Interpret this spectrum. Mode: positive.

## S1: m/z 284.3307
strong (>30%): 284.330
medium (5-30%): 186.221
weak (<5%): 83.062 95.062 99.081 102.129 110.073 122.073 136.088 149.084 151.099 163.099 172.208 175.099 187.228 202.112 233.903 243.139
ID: Best ion formula, uncertain: C19H42N+. Likely class: Organonitrogen compounds. Confidence 0.82. RT 637 s.
Assigned peaks: m/z 284.330 C19H42N+ precursor; m/z 186.221 C12H28N+ (C7H14 lost); m/z 172.208 C11H26N+; m/z 102.129 C6H16N+

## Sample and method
Organism or sample type: Homo sapiens
Acquired on: Q Exactive
Preparation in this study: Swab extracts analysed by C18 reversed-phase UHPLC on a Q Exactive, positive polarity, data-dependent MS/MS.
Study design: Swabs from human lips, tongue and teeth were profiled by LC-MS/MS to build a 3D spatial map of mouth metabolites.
Material: mouth swab
Method: C18 RP-UHPLC, Q Exactive, positive mode
Dataset: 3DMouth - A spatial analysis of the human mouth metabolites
Tags: Human, Swab, Mouth, Teeth
Repository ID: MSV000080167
